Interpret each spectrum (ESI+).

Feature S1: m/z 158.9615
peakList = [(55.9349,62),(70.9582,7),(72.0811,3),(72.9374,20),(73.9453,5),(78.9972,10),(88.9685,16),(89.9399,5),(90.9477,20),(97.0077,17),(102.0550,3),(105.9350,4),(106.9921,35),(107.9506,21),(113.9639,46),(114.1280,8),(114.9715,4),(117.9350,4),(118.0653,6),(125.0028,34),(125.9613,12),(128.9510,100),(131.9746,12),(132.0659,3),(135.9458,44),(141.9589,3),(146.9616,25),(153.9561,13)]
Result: Likely inorganic or metal-containing ion. RT 126 s.

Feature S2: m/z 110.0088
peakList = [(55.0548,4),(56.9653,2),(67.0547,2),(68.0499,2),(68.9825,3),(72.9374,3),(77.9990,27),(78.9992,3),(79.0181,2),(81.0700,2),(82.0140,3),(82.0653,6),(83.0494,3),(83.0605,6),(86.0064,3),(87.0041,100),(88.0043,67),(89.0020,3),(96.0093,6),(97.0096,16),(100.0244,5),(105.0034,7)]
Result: Probably not a sample metabolite as such: magnesium adduct ion, MgC3H4NO2+. A better scan would help confirm this. RT 118 s.

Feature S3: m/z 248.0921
peakList = [(60.0813,3),(84.0445,44,"C4H6NO+"),(85.0286,8,"C4H5O2+"),(86.0320,4),(89.9812,3),(91.0543,30,"C7H7+"),(91.8888,3),(101.1292,3),(102.0551,16,"C4H8NO2+"),(116.0706,4,"C5H10NO2+"),(124.0874,13),(130.0503,100,"C5H8NO3+"),(135.9644,3),(136.0761,14,"C8H10NO+"),(137.0794,4),(160.0605,4,"C6H10NO4+"),(174.0921,4),(188.0709,6,"C11H10NO2+"),(208.9445,6),(226.9548,4)]
Result: [M+H-H2O]+ of C13H15NO5; a weak lead is N-Phenylacetylglutamic acid, O=C(O)CCC(NC(=O)Cc1ccccc1)C(=O)O or something close to it. Class: Carboxylic acids and derivatives. RT 117 s.
Chance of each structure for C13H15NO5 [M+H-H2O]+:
0.43 N-Phenylacetylglutamic acid, O=C(O)CCC(NC(=O)Cc1ccccc1)C(=O)O
0.57 something else

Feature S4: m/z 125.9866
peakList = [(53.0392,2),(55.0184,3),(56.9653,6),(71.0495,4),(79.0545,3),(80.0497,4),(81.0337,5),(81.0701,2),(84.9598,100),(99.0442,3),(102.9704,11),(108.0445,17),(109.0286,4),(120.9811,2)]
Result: Probably not a sample metabolite as such: calcium adduct ion, CaC3H4NO2+. RT 119 s.

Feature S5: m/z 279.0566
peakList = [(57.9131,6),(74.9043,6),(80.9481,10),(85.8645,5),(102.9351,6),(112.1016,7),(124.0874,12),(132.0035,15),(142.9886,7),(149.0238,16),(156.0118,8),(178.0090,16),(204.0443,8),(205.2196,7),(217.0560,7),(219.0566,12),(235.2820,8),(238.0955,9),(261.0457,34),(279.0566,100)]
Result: Losses from the precursor: H2O to 261.0457. Candidate ion formulas, none certain: C9H16N2O4PS+ 0.14. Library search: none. RT 126 s.

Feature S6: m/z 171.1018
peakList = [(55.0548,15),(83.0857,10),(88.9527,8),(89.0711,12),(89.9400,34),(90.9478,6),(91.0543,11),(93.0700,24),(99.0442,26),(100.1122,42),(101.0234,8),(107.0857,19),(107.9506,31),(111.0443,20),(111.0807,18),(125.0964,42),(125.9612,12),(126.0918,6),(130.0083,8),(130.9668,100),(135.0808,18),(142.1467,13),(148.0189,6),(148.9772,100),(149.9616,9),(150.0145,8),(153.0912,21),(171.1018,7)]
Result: Ion C9H15O3+, likely [M+H]+ of C9H14O3; structure open. Some main peaks are unassigned, so the spectrum may be mixed. RT 117 s.

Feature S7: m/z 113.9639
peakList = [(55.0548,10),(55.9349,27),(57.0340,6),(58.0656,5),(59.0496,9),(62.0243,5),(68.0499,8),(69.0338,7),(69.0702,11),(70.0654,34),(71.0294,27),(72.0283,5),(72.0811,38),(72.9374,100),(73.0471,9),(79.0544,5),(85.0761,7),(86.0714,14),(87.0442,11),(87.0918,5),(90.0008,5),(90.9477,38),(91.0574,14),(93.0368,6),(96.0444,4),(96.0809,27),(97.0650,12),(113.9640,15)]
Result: Probably not a sample metabolite as such: iron adduct ion, FeC2H4NO+. RT 125 s.

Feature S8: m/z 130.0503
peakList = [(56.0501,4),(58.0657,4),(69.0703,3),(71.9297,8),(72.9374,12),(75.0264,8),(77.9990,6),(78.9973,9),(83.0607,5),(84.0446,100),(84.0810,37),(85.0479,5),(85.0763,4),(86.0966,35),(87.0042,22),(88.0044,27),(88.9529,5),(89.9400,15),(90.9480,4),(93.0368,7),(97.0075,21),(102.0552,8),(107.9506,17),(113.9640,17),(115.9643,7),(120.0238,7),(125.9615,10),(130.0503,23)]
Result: Composition C5H8NO3+; not identified further. Possibly formed in the source. Some main peaks are unassigned, so the spectrum may be mixed. RT 115 s.

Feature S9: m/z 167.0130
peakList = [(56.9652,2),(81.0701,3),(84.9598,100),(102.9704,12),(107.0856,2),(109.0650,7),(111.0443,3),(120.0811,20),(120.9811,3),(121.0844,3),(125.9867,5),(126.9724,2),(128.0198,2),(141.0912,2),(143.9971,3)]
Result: Probably not a sample metabolite as such: calcium adduct ion, CaC5H7N2O2+. RT 124 s.

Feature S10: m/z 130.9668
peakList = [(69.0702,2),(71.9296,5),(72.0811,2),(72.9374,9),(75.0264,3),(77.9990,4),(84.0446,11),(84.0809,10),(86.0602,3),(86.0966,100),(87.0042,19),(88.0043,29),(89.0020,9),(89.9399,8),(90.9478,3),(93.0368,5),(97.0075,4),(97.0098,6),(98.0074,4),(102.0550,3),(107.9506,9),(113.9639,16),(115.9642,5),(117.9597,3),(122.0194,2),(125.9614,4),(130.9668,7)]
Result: Probably not a sample metabolite as such: iron adduct ion, FeC2H5NO2+. A better scan would help confirm this. RT 123 s.

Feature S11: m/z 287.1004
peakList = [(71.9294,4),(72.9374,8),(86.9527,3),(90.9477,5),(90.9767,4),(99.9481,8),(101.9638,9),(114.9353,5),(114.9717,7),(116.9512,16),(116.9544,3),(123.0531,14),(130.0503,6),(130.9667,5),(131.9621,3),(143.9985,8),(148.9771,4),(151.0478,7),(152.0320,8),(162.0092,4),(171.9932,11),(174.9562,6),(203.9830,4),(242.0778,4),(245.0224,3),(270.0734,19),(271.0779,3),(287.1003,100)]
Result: [M+Na]+ of C13H16N2O4, probably Phenylacetylglutamine, NC(=O)CCC(NC(=O)Cc1ccccc1)C(=O)O. RT 123 s.

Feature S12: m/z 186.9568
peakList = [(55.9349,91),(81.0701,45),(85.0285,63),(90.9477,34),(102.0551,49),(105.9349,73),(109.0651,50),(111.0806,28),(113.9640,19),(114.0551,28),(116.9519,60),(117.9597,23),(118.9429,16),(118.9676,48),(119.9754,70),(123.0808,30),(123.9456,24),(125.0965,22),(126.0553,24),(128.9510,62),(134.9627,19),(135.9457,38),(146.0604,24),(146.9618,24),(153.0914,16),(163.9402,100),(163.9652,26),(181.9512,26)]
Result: Likely inorganic or metal-containing ion. RT 119 s.

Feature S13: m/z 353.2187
peakList = [(53.9416,5),(61.0716,5),(72.0811,78,"C4H10N+"),(73.0845,5),(89.1074,100,"C4H13N2+"),(133.9659,6),(134.9983,11),(164.2023,6),(175.0792,11),(194.0804,24,"C8H10N4O2+•"),(197.0762,8),(267.0454,12)]
Result: Ion formula probably C17H29N4O4+. This ion alone may not settle the call. RT 120 s.

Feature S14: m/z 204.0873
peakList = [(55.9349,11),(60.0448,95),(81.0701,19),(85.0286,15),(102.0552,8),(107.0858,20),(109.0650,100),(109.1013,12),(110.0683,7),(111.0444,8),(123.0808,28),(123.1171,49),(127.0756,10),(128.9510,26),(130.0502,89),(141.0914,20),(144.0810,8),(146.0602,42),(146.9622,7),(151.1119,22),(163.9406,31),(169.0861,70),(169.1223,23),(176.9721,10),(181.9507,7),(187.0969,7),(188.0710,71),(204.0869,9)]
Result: Low-mass fragments fit 141.0914 C8H13O2+, 130.0502 C5H8NO3+, 127.0756 C7H11O2+, 111.0444 C6H7O2+, 102.0552 C4H8NO2+, 85.0286 C4H5O2+, 60.0448 C2H6NO+. No formula scored well. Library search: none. RT 122 s.

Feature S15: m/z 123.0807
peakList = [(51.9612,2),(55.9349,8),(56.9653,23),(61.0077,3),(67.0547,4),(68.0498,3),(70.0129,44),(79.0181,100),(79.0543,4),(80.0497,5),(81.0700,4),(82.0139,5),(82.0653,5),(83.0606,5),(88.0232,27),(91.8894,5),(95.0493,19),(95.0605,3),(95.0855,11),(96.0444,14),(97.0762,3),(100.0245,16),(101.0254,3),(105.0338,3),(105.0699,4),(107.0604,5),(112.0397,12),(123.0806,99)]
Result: Ion C8H11O+, likely [M+H]+ of C8H10O; structure open. RT 123 s.

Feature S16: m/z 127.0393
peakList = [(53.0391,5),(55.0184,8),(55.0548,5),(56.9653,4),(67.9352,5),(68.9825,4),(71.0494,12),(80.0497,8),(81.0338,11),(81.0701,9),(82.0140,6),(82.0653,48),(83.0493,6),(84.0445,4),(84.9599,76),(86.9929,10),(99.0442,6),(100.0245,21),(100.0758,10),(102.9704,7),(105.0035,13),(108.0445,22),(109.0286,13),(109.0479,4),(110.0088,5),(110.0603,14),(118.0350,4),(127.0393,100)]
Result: Composition C6H7O3+; not identified further. A better scan would help confirm this. Some main peaks are unassigned, so the spectrum may be mixed. RT 119 s.

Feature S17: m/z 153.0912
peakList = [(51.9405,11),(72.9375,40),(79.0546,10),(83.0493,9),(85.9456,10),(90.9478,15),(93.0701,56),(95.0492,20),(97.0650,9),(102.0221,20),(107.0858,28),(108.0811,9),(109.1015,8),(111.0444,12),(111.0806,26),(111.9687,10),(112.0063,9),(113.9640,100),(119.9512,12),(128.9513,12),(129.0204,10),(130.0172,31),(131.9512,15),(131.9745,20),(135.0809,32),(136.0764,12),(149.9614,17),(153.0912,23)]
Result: Ion C9H13O2+, likely [M+H]+ of C9H12O2; structure open. Some main peaks are unassigned, so the spectrum may be mixed. RT 115 s.

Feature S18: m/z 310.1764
peakList = [(83.0605,3),(84.0445,11,"C4H6NO+"),(91.0543,7,"C7H7+"),(101.0711,3),(129.0662,13,"C5H9N2O2+"),(130.0503,100,"C5H8NO3+"),(131.0537,6),(136.0762,15,"C8H10NO+"),(147.0768,10,"C5H11N2O3+"),(247.1079,5,"C13H15N2O3+"),(248.0919,7),(265.1186,18,"C13H17N2O4+"),(266.1221,3)]
Result: Ion formula probably C15H24N3O4+. Class: Carboxylic acids and derivatives. RT 114 s.

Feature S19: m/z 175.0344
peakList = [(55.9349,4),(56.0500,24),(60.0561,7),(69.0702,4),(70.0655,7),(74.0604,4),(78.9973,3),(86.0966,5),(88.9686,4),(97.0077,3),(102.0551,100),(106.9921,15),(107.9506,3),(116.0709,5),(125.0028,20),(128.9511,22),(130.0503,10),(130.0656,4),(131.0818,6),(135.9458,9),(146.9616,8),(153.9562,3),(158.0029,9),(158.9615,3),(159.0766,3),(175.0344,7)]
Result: Likely inorganic or metal-containing ion. A better scan would help confirm this. RT 118 s.

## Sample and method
Organism: Homo sapiens
Mass spectrometer: Q Exactive
Study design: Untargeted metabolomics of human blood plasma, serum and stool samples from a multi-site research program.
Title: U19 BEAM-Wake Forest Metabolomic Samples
Tags: Serum, Plasma, Fecal
